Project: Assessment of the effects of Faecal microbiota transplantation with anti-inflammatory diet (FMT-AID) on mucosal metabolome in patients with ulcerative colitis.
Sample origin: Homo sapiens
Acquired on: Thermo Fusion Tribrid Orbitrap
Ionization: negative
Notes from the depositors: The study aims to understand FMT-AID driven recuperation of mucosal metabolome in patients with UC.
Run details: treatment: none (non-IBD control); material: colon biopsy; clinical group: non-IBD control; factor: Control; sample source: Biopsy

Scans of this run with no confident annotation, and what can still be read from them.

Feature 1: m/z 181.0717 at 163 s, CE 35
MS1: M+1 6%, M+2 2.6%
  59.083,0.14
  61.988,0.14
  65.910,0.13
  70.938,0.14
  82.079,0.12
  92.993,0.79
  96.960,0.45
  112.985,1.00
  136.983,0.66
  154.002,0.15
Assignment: Ion formula probably C6H13O6-. Some main peaks are unassigned, so the spectrum may be mixed.

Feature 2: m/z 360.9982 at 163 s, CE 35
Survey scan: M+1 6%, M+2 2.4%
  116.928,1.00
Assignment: Reads as inorganic or metal-containing ion.

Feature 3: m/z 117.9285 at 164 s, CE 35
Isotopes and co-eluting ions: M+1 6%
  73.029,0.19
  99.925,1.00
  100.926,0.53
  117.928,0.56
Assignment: Reads as inorganic or metal-containing ion.

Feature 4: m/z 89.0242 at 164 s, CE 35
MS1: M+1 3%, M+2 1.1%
  60.993,0.02 CHO3- (C2H4 lost)
  64.082,0.01
  71.013,0.03 C3H3O2- (H2O lost)
  87.008,0.02
  89.024,1.00 C3H5O3- (precursor)
Assignment: [M-H]- of C3H6O3, probably Lactic acid, CC(O)C(=O)O.
Structure candidates for C3H6O3 [M-H]-, most likely first: Lactic acid, CC(O)C(=O)O, p=87%; Dihydroxyacetone, O=C(CO)CO, p=6%; other, p=7%

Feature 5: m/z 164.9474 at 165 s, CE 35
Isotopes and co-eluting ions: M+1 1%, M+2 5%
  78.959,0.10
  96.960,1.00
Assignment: Reads as inorganic or metal-containing ion.

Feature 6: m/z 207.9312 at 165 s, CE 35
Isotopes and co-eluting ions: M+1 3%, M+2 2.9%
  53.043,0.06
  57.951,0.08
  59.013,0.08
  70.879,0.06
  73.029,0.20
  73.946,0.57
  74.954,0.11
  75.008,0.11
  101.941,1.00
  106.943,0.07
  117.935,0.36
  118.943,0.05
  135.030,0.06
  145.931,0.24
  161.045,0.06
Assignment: Reads as inorganic or metal-containing ion.

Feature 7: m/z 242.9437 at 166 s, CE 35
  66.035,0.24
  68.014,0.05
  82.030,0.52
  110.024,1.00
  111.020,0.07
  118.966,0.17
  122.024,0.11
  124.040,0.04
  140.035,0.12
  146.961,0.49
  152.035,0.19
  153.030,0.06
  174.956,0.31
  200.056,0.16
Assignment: Reads as inorganic or metal-containing ion. This scan alone may not settle the call. The spectrum may be mixed.

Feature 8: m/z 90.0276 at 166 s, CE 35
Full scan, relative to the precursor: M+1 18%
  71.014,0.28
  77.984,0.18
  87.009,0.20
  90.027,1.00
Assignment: Ion formula probably C3H5O3-. What was isolated is the M+1 isotope of that ion.

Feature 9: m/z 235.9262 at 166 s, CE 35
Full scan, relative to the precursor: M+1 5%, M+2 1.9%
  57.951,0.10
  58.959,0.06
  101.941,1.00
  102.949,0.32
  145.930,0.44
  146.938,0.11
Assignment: Reads as inorganic or metal-containing ion.

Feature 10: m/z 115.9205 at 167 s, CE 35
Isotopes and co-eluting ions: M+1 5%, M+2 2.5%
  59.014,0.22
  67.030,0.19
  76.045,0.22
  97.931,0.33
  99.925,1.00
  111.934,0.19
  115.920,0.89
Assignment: Reads as inorganic or metal-containing ion. This scan alone may not settle the call.

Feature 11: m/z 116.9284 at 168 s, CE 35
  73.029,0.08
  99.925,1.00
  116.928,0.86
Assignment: Reads as inorganic or metal-containing ion.

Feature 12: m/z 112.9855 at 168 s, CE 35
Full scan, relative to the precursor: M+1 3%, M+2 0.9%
  52.005,0.04
  68.995,1.00 CF3- (CO2 lost)
  69.034,0.12
  76.965,0.04
  84.990,0.10 CF3O- (CO lost)
  100.030,0.05
Assignment: [M-H]- of C2HF3O2, probably Trifluoroacetic acid, O=C(O)C(F)(F)F.
Structure candidates for C2HF3O2 [M-H]-, most likely first: Trifluoroacetic acid, O=C(O)C(F)(F)F, p=81%; other, p=19%

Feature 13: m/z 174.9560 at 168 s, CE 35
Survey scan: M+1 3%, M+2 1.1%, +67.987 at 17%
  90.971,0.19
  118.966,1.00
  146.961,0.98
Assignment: Probably not a sample metabolite as such: calcium adduct ion, CaC3H3O6-.

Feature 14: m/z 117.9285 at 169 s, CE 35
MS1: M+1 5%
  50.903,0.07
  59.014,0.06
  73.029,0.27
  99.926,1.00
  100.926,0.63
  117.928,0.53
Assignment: Reads as inorganic or metal-containing ion.

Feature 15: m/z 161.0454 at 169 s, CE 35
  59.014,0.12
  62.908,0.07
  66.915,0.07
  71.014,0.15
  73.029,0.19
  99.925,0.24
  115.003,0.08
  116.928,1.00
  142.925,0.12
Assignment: Ion formula probably C6H9O5-. Some main peaks are unassigned, so the spectrum may be mixed. The spectrum may be mixed.

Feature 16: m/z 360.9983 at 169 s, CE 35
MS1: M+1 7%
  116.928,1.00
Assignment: Reads as inorganic or metal-containing ion.

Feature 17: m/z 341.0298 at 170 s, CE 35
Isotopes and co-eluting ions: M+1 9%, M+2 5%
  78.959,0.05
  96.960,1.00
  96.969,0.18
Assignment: Ranked ion formulas (unconfirmed): C9H13N2O10S- (score 0.32, explains 57%).

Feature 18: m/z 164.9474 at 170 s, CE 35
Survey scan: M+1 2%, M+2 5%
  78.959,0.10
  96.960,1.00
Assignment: Reads as inorganic or metal-containing ion.

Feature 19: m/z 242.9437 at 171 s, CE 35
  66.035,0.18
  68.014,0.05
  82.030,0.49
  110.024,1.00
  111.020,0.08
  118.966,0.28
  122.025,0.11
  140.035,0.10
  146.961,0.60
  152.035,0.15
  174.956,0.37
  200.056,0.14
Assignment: Reads as inorganic or metal-containing ion. This scan alone may not settle the call. The spectrum may be mixed.
